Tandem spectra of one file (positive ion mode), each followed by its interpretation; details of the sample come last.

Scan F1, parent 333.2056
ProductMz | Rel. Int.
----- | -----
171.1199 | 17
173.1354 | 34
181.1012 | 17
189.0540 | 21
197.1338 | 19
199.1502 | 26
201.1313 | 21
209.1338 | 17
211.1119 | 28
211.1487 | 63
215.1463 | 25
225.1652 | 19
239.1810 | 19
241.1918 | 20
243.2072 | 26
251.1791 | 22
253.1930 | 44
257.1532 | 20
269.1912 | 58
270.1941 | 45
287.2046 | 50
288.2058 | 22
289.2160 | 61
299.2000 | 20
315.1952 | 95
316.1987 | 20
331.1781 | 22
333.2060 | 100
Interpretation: C20H29O4+; most likely C20H28O4 as [M+H]+. No structure assigned. RT = 4.6 min

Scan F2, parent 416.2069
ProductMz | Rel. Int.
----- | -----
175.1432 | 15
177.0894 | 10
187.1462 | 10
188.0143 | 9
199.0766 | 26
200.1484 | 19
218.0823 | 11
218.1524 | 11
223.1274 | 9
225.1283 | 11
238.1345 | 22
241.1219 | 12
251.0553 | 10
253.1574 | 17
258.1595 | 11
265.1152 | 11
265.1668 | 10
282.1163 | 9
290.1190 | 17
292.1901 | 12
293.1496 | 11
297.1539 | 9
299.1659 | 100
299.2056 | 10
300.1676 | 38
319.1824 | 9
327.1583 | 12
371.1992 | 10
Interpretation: Tentative composition C23H30NO6+. A better scan would help confirm this. RT = 4.6 min

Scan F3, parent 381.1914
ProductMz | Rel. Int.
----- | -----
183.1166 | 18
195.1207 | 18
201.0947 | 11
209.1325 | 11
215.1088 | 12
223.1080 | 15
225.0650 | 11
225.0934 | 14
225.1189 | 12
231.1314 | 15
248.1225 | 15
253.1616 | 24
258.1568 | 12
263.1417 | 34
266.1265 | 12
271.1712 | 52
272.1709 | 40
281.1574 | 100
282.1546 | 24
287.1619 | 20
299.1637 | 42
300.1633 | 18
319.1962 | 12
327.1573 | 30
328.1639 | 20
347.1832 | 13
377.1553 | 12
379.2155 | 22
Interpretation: The ion is C20H29O7+. A better scan would help confirm this. Some main peaks are unassigned, so the spectrum may be mixed. RT = 4.7 min

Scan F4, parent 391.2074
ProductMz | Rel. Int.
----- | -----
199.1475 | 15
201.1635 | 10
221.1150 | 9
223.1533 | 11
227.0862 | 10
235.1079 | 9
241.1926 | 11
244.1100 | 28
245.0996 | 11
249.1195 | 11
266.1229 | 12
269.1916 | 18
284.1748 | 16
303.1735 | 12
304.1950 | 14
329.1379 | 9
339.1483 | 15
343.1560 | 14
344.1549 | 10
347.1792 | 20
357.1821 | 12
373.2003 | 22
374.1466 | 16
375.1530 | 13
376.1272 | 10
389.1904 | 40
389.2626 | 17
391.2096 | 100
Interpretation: Tentative composition C20H32NaO6+. A better scan would help confirm this. RT = 4.7 min

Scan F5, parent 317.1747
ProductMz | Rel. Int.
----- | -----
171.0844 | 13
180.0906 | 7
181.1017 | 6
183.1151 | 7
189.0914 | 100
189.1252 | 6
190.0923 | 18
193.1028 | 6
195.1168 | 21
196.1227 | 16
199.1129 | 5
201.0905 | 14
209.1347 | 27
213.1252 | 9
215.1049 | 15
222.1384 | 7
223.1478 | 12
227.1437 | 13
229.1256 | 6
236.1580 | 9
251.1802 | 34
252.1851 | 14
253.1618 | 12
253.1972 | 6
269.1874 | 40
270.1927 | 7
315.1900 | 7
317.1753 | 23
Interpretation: The ion is C19H25O4+. A better scan would help confirm this. RT = 4.7 min

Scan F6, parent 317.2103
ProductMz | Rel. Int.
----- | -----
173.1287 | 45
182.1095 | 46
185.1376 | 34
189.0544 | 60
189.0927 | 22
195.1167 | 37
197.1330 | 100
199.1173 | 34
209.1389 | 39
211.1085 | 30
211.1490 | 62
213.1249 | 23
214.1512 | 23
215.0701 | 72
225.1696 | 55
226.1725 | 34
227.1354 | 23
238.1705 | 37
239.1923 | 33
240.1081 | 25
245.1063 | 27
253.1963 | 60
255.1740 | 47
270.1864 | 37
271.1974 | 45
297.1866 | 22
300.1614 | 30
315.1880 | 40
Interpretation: The ion is C20H29O3+. Some main peaks are unassigned, so the spectrum may be mixed. RT = 4.6 min

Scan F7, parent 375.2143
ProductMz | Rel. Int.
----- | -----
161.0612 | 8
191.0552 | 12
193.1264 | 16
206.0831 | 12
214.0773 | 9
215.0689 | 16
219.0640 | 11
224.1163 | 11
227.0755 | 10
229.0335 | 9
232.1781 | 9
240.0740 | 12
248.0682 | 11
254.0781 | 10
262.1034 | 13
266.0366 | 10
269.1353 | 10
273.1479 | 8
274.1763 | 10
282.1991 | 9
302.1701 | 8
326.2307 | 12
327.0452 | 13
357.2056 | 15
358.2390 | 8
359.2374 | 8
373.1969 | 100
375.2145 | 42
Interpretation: Tentative composition C20H32NaO5+. RT = 4.6 min

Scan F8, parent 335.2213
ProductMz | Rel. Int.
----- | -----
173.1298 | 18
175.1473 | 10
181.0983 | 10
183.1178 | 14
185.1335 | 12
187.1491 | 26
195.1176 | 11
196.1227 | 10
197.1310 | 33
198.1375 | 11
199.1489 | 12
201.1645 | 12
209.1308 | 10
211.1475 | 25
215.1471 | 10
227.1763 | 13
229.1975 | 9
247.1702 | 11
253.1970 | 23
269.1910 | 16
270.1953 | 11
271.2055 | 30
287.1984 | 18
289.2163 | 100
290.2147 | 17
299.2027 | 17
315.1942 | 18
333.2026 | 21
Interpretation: The ion is C20H31O4+. A better scan would help confirm this. RT = 4.6 min

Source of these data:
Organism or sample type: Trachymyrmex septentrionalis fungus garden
Mass spectrometer: maXis
This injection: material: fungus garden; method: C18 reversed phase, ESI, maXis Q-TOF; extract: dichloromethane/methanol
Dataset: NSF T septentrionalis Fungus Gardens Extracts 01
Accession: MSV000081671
